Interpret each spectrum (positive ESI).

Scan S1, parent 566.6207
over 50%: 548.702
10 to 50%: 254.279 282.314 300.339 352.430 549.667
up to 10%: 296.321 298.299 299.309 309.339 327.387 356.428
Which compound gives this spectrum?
Composition C38H80NO+; not identified further. This scan alone may not settle the call. It comes off at 68.5 min.

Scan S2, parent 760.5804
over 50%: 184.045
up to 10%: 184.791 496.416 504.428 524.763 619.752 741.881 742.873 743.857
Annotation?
Likely formula C42H79O8P ([M+NH4]+, ion C42H83NO8P+). It comes off at 68.4 min.

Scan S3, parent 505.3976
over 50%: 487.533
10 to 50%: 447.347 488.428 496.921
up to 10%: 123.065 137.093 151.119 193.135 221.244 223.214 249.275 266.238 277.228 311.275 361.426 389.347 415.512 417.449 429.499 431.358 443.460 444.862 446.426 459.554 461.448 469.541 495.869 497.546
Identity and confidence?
Tentative composition C30H53N2O4+. This scan alone may not settle the call. It comes off at 68.6 min.

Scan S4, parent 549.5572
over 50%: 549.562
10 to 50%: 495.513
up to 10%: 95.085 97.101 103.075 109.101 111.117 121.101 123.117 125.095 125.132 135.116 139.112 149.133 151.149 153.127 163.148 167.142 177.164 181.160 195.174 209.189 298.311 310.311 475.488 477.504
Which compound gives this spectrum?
Tentative composition C37H73O2+. (p = 0.78). It comes off at 68.3 min.
Peak assignments: m/z 95.085 C7H11+; m/z 97.101 C7H13+; m/z 109.101 C8H13+; m/z 111.117 C8H15+; m/z 121.101 C9H13+; m/z 123.117 C9H15+; m/z 125.095 C8H13O+; m/z 125.132 C9H17+; m/z 135.116 C10H15+; m/z 139.112 C9H15O+; m/z 149.133 C11H17+; m/z 153.127 C10H17O+; m/z 163.148 C12H19+; m/z 167.142 C11H19O+; m/z 177.164 C13H21+; m/z 475.488 C33H63O+ loss of C4H10O; m/z 477.504 C33H65O+ loss of C4H8O; m/z 495.513 C33H67O2+ loss of C4H6; m/z 549.562 C37H73O2+ (precursor)

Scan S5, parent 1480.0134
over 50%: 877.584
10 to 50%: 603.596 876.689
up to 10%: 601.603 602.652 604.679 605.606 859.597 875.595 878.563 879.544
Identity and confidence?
Tentative composition C81H150NaO17P2+. This scan alone may not settle the call. Much of the strong signal is not assigned to this ion. It comes off at 68.1 min.

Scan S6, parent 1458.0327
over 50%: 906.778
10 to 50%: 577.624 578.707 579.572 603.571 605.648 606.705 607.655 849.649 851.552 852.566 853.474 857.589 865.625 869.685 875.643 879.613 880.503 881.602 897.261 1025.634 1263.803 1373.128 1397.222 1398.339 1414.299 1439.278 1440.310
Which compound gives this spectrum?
Tentative composition C81H151O17P2+. This ion alone may not settle the call. Much of the strong signal is not assigned to this ion. It comes off at 68.1 min.

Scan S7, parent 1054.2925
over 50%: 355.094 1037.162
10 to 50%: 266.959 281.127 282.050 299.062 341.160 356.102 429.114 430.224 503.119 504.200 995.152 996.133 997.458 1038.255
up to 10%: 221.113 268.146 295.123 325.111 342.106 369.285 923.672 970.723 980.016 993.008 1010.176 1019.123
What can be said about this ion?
Reads as siloxane background ion. This scan alone may not settle the call. (p = 0.93). It comes off at 68.4 min.

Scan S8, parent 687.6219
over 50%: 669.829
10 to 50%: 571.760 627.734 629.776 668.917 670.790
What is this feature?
Reads as inorganic or metal-containing ion. (p = 0.65). It comes off at 68.2 min.

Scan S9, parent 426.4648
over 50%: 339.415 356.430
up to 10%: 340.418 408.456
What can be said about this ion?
Composition C28H60NO+; not identified further. This scan alone may not settle the call. Much of the strong signal is not assigned to this ion. It comes off at 68.3 min.

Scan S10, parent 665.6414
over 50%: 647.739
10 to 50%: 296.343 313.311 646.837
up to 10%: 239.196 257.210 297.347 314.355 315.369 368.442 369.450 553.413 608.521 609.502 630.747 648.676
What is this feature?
Tentative composition C43H85O4+. This scan alone may not settle the call. Much of the strong signal is not assigned to this ion. It comes off at 68.2 min.

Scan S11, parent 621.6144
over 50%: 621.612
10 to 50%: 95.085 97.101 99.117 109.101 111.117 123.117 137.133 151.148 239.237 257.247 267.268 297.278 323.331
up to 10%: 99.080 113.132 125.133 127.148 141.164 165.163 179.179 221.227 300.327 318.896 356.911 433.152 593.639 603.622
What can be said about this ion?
Candidate ion formulas, none certain: C41H81O3+ (94% of fragment height). Top candidate: [M+H]+ of C41H80O3. Assuming C41H81O3+: peaks explained: 323.331 C22H43O+, 297.278 C19H37O2+, 267.268 C18H35O+, 257.247 C16H33O2+, 239.237 C16H31O+, 221.227 C16H29+, 179.179 C13H23+, 165.163 C12H21+, 151.148 C11H19+, 141.164 C10H21+, 137.133 C10H17+, 127.148 C9H19+, 125.133 C9H17+, 123.117 C9H15+, 113.132 C8H17+, 111.117 C8H15+, 109.101 C8H13+, 99.117 C7H15+, 99.080 C6H11O+, 97.101 C7H13+, 95.085 C7H11+. It comes off at 68.3 min.

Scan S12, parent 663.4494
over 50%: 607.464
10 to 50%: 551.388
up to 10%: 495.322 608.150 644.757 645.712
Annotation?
[M+H]+ of C42H63O4P, probably Tris(2,4-di-tert-butylphenyl)phosphate, CC(C)(C)c1ccc(OP(=O)(Oc2ccc(C(C)(C)C)cc2C(C)(C)C)Oc2ccc(C(C)(C)C)cc2C(C)(C)C)c(C(C)(C)C)c1. This scan alone may not settle the call. (p = 0.74). It comes off at 68.3 min.
Ranked candidates for C42H63O4P [M+H]+: Tris(2,4-di-tert-butylphenyl)phosphate, CC(C)(C)c1ccc(OP(=O)(Oc2ccc(C(C)(C)C)cc2C(C)(C)C)Oc2ccc(C(C)(C)C)cc2C(C)(C)C)c(C(C)(C)C)c1 0.74; tris(3,5-ditert-butylphenyl) phosphate, CC(C)(C)c1cc(OP(=O)(Oc2cc(C(C)(C)C)cc(C(C)(C)C)c2)Oc2cc(C(C)(C)C)cc(C(C)(C)C)c2)cc(C(C)(C)C)c1 0.04; not listed 0.22

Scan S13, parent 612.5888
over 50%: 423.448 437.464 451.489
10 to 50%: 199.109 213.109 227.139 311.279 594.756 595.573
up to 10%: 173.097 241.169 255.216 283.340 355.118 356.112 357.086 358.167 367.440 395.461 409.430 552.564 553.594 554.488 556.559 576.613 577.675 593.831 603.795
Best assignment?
Tentative composition C38H78NO4+. It comes off at 68.1 min.

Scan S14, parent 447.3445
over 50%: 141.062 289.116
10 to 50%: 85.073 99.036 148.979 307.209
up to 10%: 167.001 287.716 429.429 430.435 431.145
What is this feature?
Tentative composition C28H47O4+. This scan alone may not settle the call. Much of the strong signal is not assigned to this ion. It comes off at 68.5 min.

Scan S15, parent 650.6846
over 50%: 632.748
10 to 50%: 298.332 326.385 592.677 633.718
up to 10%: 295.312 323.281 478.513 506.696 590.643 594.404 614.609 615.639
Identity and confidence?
Reads as inorganic or metal-containing ion. (p = 0.65). It comes off at 68.5 min.

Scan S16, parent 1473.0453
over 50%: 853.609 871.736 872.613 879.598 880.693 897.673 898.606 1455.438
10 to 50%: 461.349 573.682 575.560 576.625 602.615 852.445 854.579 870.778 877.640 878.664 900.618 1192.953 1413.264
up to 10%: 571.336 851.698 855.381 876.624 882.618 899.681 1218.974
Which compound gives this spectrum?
Tentative composition C81H152NO17P2+. Much of the strong signal is not assigned to this ion. It comes off at 68.2 min.

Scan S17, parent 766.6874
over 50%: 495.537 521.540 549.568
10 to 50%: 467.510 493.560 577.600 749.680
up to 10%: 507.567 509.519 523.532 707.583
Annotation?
Composition C47H92NO6+; not identified further. This scan alone may not settle the call. It comes off at 68.6 min.

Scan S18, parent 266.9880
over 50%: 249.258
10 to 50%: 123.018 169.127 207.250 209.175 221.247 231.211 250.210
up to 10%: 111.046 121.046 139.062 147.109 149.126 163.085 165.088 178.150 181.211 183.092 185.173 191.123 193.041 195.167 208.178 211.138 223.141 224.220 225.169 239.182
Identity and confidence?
Reads as inorganic or metal-containing ion. This scan alone may not settle the call. (p = 0.78). It comes off at 67.8 min.

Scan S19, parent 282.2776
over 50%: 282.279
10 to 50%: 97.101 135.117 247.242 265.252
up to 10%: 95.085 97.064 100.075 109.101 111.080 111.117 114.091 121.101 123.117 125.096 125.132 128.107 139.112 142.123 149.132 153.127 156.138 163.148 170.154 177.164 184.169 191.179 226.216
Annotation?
Tentatively the lipid FA 18:1 amide (C18H35NO, [M+H]+). (p = 0.61). It comes off at 68.4 min.
Peak assignments: m/z 95.085 C7H11+; m/z 97.064 C6H9O+; m/z 97.101 C7H13+; m/z 100.075 C5H10NO+; m/z 109.101 C8H13+; m/z 111.080 C7H11O+; m/z 111.117 C8H15+; m/z 114.091 C6H12NO+; m/z 121.101 C9H13+; m/z 123.117 C9H15+; m/z 125.096 C8H13O+; m/z 125.132 C9H17+; m/z 128.107 C7H14NO+; m/z 135.117 C10H15+; m/z 139.112 C9H15O+; m/z 142.123 C8H16NO+; m/z 149.132 C11H17+; m/z 153.127 C10H17O+; m/z 156.138 C9H18NO+; m/z 170.154 C10H20NO+; m/z 184.169 C11H22NO+ loss of C7H14; m/z 226.216 C14H28NO+ loss of C4H8; m/z 247.242 C18H31+ loss of H2O + NH3; m/z 265.252 C18H33O+ loss of NH3; m/z 282.279 C18H36NO+ (precursor)

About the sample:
Sample origin: Homo sapiens
Mass spectrometer: LTQ Orbitrap Velos
Study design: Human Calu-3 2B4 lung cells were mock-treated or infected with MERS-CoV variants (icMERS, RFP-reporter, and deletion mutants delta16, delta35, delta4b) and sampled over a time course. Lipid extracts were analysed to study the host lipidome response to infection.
Treatment: icMERS-CoV infection
Material: Calu-3 2B4 cells
Method: lipidomics, positive mode
Time: 12 hours
Dataset: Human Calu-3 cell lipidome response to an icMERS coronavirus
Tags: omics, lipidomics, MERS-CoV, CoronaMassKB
